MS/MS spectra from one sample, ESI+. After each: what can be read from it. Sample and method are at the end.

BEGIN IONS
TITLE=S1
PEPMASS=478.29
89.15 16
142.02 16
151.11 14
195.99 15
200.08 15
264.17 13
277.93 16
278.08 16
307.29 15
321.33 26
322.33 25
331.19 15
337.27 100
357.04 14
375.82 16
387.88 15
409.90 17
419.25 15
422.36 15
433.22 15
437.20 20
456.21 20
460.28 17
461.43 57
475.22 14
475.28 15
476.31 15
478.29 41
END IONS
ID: Tentative composition C23H45NO7P+. The call may need more than this one scan. Observed at 14.2 min.

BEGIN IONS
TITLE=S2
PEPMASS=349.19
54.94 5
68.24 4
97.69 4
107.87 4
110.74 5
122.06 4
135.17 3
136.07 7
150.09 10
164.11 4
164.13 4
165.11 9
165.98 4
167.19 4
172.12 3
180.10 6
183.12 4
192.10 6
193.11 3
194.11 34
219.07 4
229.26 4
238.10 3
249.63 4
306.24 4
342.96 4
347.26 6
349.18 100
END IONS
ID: Tentative composition C17H25N4O4+. The call may need more than this one scan. (p = 0.55). Observed at 16.6 min.

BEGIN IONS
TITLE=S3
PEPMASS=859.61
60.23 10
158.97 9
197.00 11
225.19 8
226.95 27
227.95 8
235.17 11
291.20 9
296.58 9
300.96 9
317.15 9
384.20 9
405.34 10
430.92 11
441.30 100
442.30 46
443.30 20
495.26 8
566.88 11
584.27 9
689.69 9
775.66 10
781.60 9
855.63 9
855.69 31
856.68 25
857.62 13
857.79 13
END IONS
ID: Ion formula C52H84NaO8+; adduct and structure open. This scan alone may not settle the call. Observed at 19.5 min.

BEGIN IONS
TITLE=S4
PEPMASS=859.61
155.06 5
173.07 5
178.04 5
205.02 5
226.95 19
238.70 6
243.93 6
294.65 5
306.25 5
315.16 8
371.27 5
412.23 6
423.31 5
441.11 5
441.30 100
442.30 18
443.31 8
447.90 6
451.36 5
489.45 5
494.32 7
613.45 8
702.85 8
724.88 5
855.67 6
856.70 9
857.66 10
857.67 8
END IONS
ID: Tentative composition C52H84NaO8+. This scan alone may not settle the call. (p = 0.88). Observed at 19.6 min.
Ranked candidates for C26H42O4 [2M+Na]+: Diisononyl phthalate, CC(C)CCCCCCOC(=O)c1ccccc1C(=O)OCCCCCCC(C)C (0.29); Dinonyl phthalate, CCCCCCCCCOC(=O)c1ccccc1C(=O)OCCCCCCCCC (0.05); bis(2-ethylheptyl) benzene-1,2-dicarboxylate, CCCCCC(CC)COC(=O)c1ccccc1C(=O)OCC(CC)CCCCC (0.04); bis(2,6-dimethylheptyl) benzene-1,2-dicarboxylate, CC(C)CCCC(C)COC(=O)c1ccccc1C(=O)OCC(C)CCCC(C)C (0.04); Di(2,6-dimethyl-4-heptyl) phthalate, CC(C)CC(CC(C)C)OC(=O)c1ccccc1C(=O)OC(CC(C)C)CC(C)C (0.03); other (0.55)

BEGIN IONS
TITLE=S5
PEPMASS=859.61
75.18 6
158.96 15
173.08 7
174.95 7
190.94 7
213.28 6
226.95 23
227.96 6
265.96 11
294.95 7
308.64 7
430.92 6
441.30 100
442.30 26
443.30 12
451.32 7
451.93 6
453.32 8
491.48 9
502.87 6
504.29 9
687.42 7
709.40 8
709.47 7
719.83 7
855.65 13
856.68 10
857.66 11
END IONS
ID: Tentative composition C52H84NaO8+. This scan alone may not settle the call. Observed at 19.6 min.

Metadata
Organism: Peltigera hymenina (lichen)
Mass spectrometer: maXis
Method: UHPLC C18, Maxis Q-TOF, positive ESI
Extract: 50:50 acetonitrile/water
Material: lichen surface scrape
Data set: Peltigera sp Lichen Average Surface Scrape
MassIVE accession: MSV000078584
